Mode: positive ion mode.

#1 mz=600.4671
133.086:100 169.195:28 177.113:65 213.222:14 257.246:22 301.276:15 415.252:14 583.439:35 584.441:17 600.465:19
Fragments: 583.439 C30H63O10+, 415.252 C18H39O10+, 257.246 C16H33O2+, 169.195 C12H25+. [M+NH4]+ of C30H62O10; a weak lead is Polidocanol, CCCCCCCCCCCCOCCOCCOCCOCCOCCOCCOCCOCCOCCO or something close to it. Likely class: Organooxygen compounds. Observed at 504 s.
Possible structures for C30H62O10 [M+NH4]+ (probability): Polidocanol, CCCCCCCCCCCCOCCOCCOCCOCCOCCOCCOCCOCCOCCO: 58%; something else: 42%

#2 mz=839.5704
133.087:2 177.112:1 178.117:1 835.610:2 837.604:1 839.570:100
Tentative composition C41H84NaO15+. A better scan would help confirm this. Observed at 524 s.

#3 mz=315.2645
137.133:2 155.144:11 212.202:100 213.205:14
Assigned ions: 212.202 C13H26NO+, 155.144 C10H19O+. [M+H]+ of C17H34N2O3; best candidate, uncertain: 2-[3-(decanoylamino)propyl-dimethylazaniumyl]acetate, CCCCCCCCCC(=O)NCCC[N+](C)(C)CC(=O)[O-]. Observed at 303 s.
Possible structures for C17H34N2O3 [M+H]+ (probability): 2-[3-(decanoylamino)propyl-dimethylazaniumyl]acetate, CCCCCCCCCC(=O)NCCC[N+](C)(C)CC(=O)[O-]: 54%; something else: 46%

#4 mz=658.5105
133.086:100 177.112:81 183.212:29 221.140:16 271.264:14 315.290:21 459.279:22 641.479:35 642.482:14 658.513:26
Fragment formulas: 641.479 C33H69O11+, 459.279 C20H43O11+, 183.212 C13H27+. [M+NH4]+ of C33H68O11; a weak lead is C13-Alcohol-10-ethoxylate, CCCCCCCCCCCCCOCCOCCOCCOCCOCCOCCOCCOCCOCCOCCO or something close to it. Observed at 532 s.
Possible structures for C33H68O11 [M+NH4]+ (probability): C13-Alcohol-10-ethoxylate, CCCCCCCCCCCCCOCCOCCOCCOCCOCCOCCOCCOCCOCCOCCO: 41%; CC(C)CCCCCCCCCCOCCOCCOCCOCCOCCOCCOCCOCCOCCOCCO: 4%; something else: 55%

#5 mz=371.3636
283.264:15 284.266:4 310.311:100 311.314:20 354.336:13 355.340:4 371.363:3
Assigned ions: 354.336 C22H44NO2+, 310.311 C20H40NO+, 283.264 C18H35O2+. C22H47N2O2+; most likely C22H46N2O2 as [M+H]+. No structure assigned. Observed at 466 s.
Possible structures for C22H46N2O2 [M+H]+ (probability): N-[2-(2-hydroxyethylamino)ethyl]octadecanamide, CCCCCCCCCCCCCCCCCC(=O)NCCNCCO: 30%; N-(2-aminoethyl)-N-(2-hydroxyethyl)octadecanamide, CCCCCCCCCCCCCCCCCC(=O)N(CCN)CCO: 3%; something else: 67%

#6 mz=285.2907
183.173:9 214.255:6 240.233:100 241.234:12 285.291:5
Main product ions: 240.233 C15H30NO+, 214.255 C14H32N+, 183.173 C12H23O+. [M+H]+ of C17H36N2O; probably N-[3-(Dimethylamino)propyl]dodecanamide, CCCCCCCCCCCC(=O)NCCCN(C)C or a near isomer. Likely class: Fatty Acyls. Observed at 353 s.
Possible structures for C17H36N2O [M+H]+ (probability): N-[3-(Dimethylamino)propyl]dodecanamide, CCCCCCCCCCCC(=O)NCCCN(C)C: 90%; something else: 10%

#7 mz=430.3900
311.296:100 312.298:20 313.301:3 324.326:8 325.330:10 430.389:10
Peaks explained: 324.326 C21H42NO+, 311.296 C20H39O2+. [M]+ of C25H52NO4; a weak lead is bis(2-hydroxyethyl)-methyl-(2-octadecanoyloxyethyl)azanium, CCCCCCCCCCCCCCCCCC(=O)OCC[N+](C)(CCO)CCO or something close to it. Observed at 498 s.
Possible structures (probability): bis(2-hydroxyethyl)-methyl-(2-octadecanoyloxyethyl)azanium, CCCCCCCCCCCCCCCCCC(=O)OCC[N+](C)(CCO)CCO as [M]+: 61%; 2-(2-prop-2-enoxyethoxy)ethyl octadecanoate, C=CCOCCOCCOC(=O)CCCCCCCCCCCCCCCCC as [M+NH4]+: 4%; 2-[2-[2-(methylamino)ethoxy]ethoxy]ethyl octadecanoate, CCCCCCCCCCCCCCCCCC(=O)OCCOCCOCCNC as [M+H]+: 3%; something else: 32%

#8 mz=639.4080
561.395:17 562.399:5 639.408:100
Tentative composition C33H60NaO10+. A better scan would help confirm this. Observed at 491 s.

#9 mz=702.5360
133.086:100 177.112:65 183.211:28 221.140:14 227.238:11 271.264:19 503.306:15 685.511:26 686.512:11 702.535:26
Main product ions: 685.511 C35H73O12+, 271.264 C17H35O2+, 183.211 C13H27+. C35H76NO12+; most likely C35H72O12 as [M+NH4]+. No structure assigned. Observed at 529 s.
Possible structures for C35H72O12 [M+NH4]+ (probability): CCCCCCCCCCCCCOCCOCCOCCOCCOCCOCCOCCOCCOCCOCCOCCO: 32%; CC(C)CCCCCCCCCCOCCOCCOCCOCCOCCOCCOCCOCCOCCOCCOCCO: 4%; something else: 64%

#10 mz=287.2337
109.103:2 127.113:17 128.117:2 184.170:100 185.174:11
Peaks explained: 184.170 C11H22NO+, 127.113 C8H15O+. [M+H]+ of C15H30N2O3, probably carboxymethyl-dimethyl-[3-(octanoylamino)propyl]azanium, CCCCCCCC(=O)NCCC[N+](C)(C)CC(=O)[O-]. Observed at 243 s.
Possible structures for C15H30N2O3 [M+H]+ (probability): carboxymethyl-dimethyl-[3-(octanoylamino)propyl]azanium, CCCCCCCC(=O)NCCC[N+](C)(C)CC(=O)[O-]: 82%; something else: 18%

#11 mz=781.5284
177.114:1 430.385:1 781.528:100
Tentative composition C38H78NaO14+. Another ion of the same compound would help confirm this. Observed at 499 s.

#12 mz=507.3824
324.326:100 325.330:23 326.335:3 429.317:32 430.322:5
[M+H]+ of C26H54N2O5S; probably CCCCCCCCCCCCCCCCCC(=O)NCCC[N+](C)(C)CC(O)CS(=O)(=O)[O-] or a near isomer. Likely class: Fatty Acyls. Observed at 488 s.
Possible structures for C26H54N2O5S [M+H]+ (probability): CCCCCCCCCCCCCCCCCC(=O)NCCC[N+](C)(C)CC(O)CS(=O)(=O)[O-]: 75%; something else: 25%

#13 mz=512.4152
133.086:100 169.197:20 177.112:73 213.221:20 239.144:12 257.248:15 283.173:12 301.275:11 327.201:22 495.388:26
Fragment formulas: 495.388 C26H55O8+, 327.201 C14H31O8+, 213.221 C14H29O+. [M+NH4]+ of C26H54O8; a weak lead is Dodecylheptaglycol, CCCCCCCCCCCCOCCOCCOCCOCCOCCOCCOCCO or something close to it. Observed at 508 s.
Possible structures for C26H54O8 [M+NH4]+ (probability): Dodecylheptaglycol, CCCCCCCCCCCCOCCOCCOCCOCCOCCOCCOCCO: 64%; something else: 36%

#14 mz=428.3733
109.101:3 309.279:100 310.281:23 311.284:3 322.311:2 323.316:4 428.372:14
[M]+ of C25H50NO4; a weak lead is CCCCCCCCC=CCCCCCCCC(=O)OCC[N+](C)(CCO)CCO or something close to it. Observed at 467 s.
Possible structures for C25H50NO4 [M]+ (probability): CCCCCCCCC=CCCCCCCCC(=O)OCC[N+](C)(CCO)CCO: 59%; something else: 41%

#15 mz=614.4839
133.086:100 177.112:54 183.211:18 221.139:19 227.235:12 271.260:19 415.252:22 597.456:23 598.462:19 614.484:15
Peaks explained: 597.456 C31H65O10+, 415.252 C18H39O10+, 271.260 C17H35O2+, 221.139 C10H21O5+. [M+NH4]+ of C31H64O10; a weak lead is CCCCCCCCCCCCCOCCOCCOCCOCCOCCOCCOCCOCCOCCO or something close to it. Observed at 534 s.
Possible structures for C31H64O10 [M+NH4]+ (probability): CCCCCCCCCCCCCOCCOCCOCCOCCOCCOCCOCCOCCOCCO: 37%; CC(C)CCCCCCCCCCOCCOCCOCCOCCOCCOCCOCCOCCOCCO: 6%; CCCCCCCCCCC(C)COCCOCCOCCOCCOCCOCCOCCOCCOCCO: 4%; something else: 53%

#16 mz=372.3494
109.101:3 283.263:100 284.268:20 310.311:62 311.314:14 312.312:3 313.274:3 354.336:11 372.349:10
Main product ions: 310.311 C20H40NO+, 283.263 C18H35O2+. C22H46NO3+; most likely C22H45NO3 as [M+H]+. No structure assigned. Observed at 470 s.
Possible structures for C22H46NO3 [M]+ (probability): 2-hexadecanoyloxyethyl-(2-hydroxyethyl)-dimethylazanium, CCCCCCCCCCCCCCCC(=O)OCC[N+](C)(C)CCO: 11%; something else: 89%

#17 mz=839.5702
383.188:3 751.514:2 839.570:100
Tentative composition C41H84NaO15+. A better scan would help confirm this. Observed at 526 s.
Possible structures for C41H84O15 [M+Na]+ (probability): CCCCCCCCCCCCCOCCOCCOCCOCCOCCOCCOCCOCCOCCOCCOCCOCCOCCOCCO: 29%; CC(C)CCCCCCCCCCOCCOCCOCCOCCOCCOCCOCCOCCOCCOCCOCCOCCOCCOCCO: 3%; something else: 68%

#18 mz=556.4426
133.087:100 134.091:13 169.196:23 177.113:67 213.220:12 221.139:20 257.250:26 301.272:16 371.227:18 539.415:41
[M+NH4]+ of C28H58O9; a weak lead is Octaethylene glycol monododecyl ether, CCCCCCCCCCCCOCCOCCOCCOCCOCCOCCOCCOCCO or something close to it. Observed at 506 s.
Possible structures for C28H58O9 [M+NH4]+ (probability): Octaethylene glycol monododecyl ether, CCCCCCCCCCCCOCCOCCOCCOCCOCCOCCOCCOCCO: 60%; something else: 40%

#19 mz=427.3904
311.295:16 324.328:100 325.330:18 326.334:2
Peaks explained: 324.328 C21H42NO+, 311.295 C20H39O2+. [M+H]+ of C25H50N2O3; a weak lead is carboxymethyl-dimethyl-[3-(octadecanoylamino)propyl]azanium, CCCCCCCCCCCCCCCCCC(=O)NCCC[N+](C)(C)CC(=O)[O-] or something close to it. Observed at 497 s.
Possible structures for C25H50N2O3 [M+H]+ (probability): carboxymethyl-dimethyl-[3-(octadecanoylamino)propyl]azanium, CCCCCCCCCCCCCCCCCC(=O)NCCC[N+](C)(C)CC(=O)[O-]: 69%; CC(C)CCCCCCCCCCCCCCC(=O)NCCC[N+](C)(C)CC(=O)[O-]: 6%; something else: 25%

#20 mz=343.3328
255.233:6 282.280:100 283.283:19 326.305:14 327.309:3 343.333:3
Fragments: 326.305 C20H40NO2+, 282.280 C18H36NO+, 255.233 C16H31O2+. C20H43N2O2+; most likely C20H42N2O2 as [M+H]+. No structure assigned. Observed at 426 s.
Possible structures for C20H42N2O2 [M+H]+ (probability): N-[2-(2-hydroxyethylamino)ethyl]hexadecanamide, CCCCCCCCCCCCCCCC(=O)NCCNCCO: 30%; CCCCCCCCCCCCCCCC(=O)N(CCN)CCO (in silico): 9%; something else: 61%

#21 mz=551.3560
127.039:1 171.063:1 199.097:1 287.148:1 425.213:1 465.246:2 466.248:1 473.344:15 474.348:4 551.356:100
Main product ions: 465.246 C23H38NaO8+, 425.213 C20H34NaO8+, 199.097 C10H15O4+. Tentative composition C29H52NaO8+. Observed at 493 s.

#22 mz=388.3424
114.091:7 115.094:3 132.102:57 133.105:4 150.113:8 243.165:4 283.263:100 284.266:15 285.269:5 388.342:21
Fragment formulas: 283.263 C18H35O2+, 132.102 C6H14NO2+. [M+H]+ of C22H45NO4; probably 2-[bis(2-hydroxyethyl)amino]ethyl hexadecanoate, CCCCCCCCCCCCCCCC(=O)OCCN(CCO)CCO or a near isomer. Likely class: Fatty Acyls. Observed at 453 s.
Possible structures for C22H45NO4 [M+H]+ (probability): 2-[bis(2-hydroxyethyl)amino]ethyl hexadecanoate, CCCCCCCCCCCCCCCC(=O)OCCN(CCO)CCO: 71%; something else: 29%

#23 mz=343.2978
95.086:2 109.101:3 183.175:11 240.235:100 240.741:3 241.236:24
Tentative composition C19H39N2O3+. Another ion of the same compound would help confirm this. Some main peaks are unassigned, so the spectrum may be mixed. Observed at 353 s.

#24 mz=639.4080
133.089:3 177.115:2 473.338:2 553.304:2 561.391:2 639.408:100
Tentative composition C33H60NaO10+. A better scan would help confirm this. Observed at 488 s.

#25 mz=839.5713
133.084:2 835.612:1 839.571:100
Tentative composition C41H84NaO15+. A better scan would help confirm this. Observed at 523 s.
Possible structures for C41H84O15 [M+Na]+ (probability): CCCCCCCCCCCCCOCCOCCOCCOCCOCCOCCOCCOCCOCCOCCOCCOCCOCCOCCO: 29%; CC(C)CCCCCCCCCCOCCOCCOCCOCCOCCOCCOCCOCCOCCOCCOCCOCCOCCOCCO: 3%; something else: 68%

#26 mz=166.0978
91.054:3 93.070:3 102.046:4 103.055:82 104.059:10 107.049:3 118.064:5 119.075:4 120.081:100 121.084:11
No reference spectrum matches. Ranked ion formulas (unconfirmed): C8H12N3O+ 0.52. If right, neutral C8H11N3O, [M+H]+. Observed at 32 s.

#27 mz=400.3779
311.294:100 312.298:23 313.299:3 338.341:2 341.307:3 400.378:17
[M]+ of C24H50NO3; a weak lead is 2-hydroxyethyl-dimethyl-(2-octadecanoyloxyethyl)azanium, CCCCCCCCCCCCCCCCCC(=O)OCC[N+](C)(C)CCO or something close to it. Observed at 510 s.
Possible structures for C24H50NO3 [M]+ (probability): 2-hydroxyethyl-dimethyl-(2-octadecanoyloxyethyl)azanium, CCCCCCCCCCCCCCCCCC(=O)OCC[N+](C)(C)CCO: 59%; something else: 41%

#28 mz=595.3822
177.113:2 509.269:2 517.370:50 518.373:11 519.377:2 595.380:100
Tentative composition C33H55O9+. A better scan would help confirm this. Observed at 491 s.

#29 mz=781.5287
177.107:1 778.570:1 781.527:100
Tentative composition C38H78NaO14+. Another ion of the same compound would help confirm this. Observed at 500 s.

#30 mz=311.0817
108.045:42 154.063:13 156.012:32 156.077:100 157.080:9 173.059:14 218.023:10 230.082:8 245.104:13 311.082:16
Peaks explained: 245.104 C12H13N4O2+, 218.023 C6H8N3O4S+, 156.077 C6H10N3O2+, 156.012 C6H6NO2S+, 108.045 C6H6NO+. [M+H]+ of C12H14N4O4S, probably Sulfadimethoxine, COc1cc(NS(=O)(=O)c2ccc(N)cc2)nc(OC)n1. Likely class: Benzene and substituted derivatives. Observed at 259 s.
Possible structures for C12H14N4O4S [M+H]+ (probability): Sulfadimethoxine, COc1cc(NS(=O)(=O)c2ccc(N)cc2)nc(OC)n1: 78%; sulphamoprine, COc1cc(OC)nc(NS(=O)(=O)c2ccc(N)cc2)n1: 9%; Sulfadoxine, COc1ncnc(NS(=O)(=O)c2ccc(N)cc2)c1OC: 5%; something else: 8%

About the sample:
Source given for the study: Homo sapiens
Instrument: maXis
This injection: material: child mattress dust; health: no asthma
Dataset: Mattress Dust
